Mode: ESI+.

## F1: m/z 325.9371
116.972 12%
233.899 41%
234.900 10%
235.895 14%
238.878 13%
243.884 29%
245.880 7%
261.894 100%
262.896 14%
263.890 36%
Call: Reads as inorganic or metal-containing ion. Estimated probability 0.80. It comes off at 7.6 min.

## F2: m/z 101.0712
56.050 5% C3H6N+ (loss of CH3NO)
58.066 9% C3H8N+ (loss of HNCO)
59.061 100% C2H7N2+ (loss of C2H2O)
60.045 15% C2H6NO+ (loss of C2H3N)
60.064 3%
72.081 3%
74.097 8%
84.081 5%
101.071 7% C4H9N2O+ precursor
Call: Likely formula C4H8N2O ([M+H]+, ion C4H9N2O+). Estimated probability 0.80. It comes off at 7.5 min.

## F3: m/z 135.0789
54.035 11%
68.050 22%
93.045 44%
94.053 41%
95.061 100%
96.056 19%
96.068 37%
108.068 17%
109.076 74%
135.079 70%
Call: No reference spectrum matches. No confident formula. Mass differences fit HCN to 108.068. It comes off at 7.6 min.

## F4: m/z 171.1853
72.081 6% C4H10N+ (loss of C6H13N)
89.071 8%
90.904 7%
91.029 5%
100.112 100% C6H14N+ (loss of C4H9N)
101.116 8%
128.143 13% C8H18N+ (loss of C2H5N)
131.930 6%
132.056 7%
149.940 17%
Call: Likely formula C10H22N2 ([M+H]+, ion C10H23N2+). Estimated probability 0.89. It comes off at 7.6 min.

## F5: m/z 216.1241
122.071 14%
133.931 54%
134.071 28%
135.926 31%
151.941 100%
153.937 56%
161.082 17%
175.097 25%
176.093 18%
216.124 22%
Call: Tentative composition C11H14N5+. This scan alone may not settle the call. Much of the strong signal is not assigned to this ion. It comes off at 7.6 min.

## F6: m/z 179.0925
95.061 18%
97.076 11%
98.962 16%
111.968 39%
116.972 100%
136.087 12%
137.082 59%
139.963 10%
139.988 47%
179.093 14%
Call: Ion formula C8H11N4O+; adduct and structure open. This scan alone may not settle the call. Much of the strong signal is not assigned to this ion. It comes off at 7.6 min.

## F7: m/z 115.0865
56.050 42% C3H6N+ (loss of C2H5NO)
58.066 19% C3H8N+ (loss of C2H3NO)
59.061 26% C2H7N2+ (loss of C3H4O)
70.066 79% C4H8N+ (loss of CH3NO)
71.061 22% C3H7N2+ (loss of C2H4O)
72.081 100% C4H10N+ (loss of HNCO)
73.077 82% C3H9N2+ (loss of C2H2O)
97.076 50% C5H9N2+ (loss of H2O)
98.097 36%
115.087 20% C5H11N2O+ precursor
Call: Likely formula C5H10N2O ([M+H]+, ion C5H11N2O+). Estimated probability 0.89. It comes off at 7.6 min.

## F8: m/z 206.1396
73.065 100%
83.061 16% C4H7N2+ (loss of C6H9N3)
97.076 15% C5H9N2+ (loss of C5H7N3)
115.964 22%
122.071 17% C6H8N3+ (loss of C4H8N2)
124.087 21% C6H10N3+ (loss of C4H6N2)
137.082 22% C6H9N4+ (loss of C4H7N)
165.113 33% C8H13N4+ (loss of C2H3N)
189.113 18% C10H13N4+ (loss of NH3)
206.139 24% C10H16N5+ precursor
Call: Tentative composition C10H16N5+. This scan alone may not settle the call. Estimated probability 0.86. It comes off at 7.6 min.

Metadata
MS platform: Q Exactive
Sample metadata: run type: blank
Dataset: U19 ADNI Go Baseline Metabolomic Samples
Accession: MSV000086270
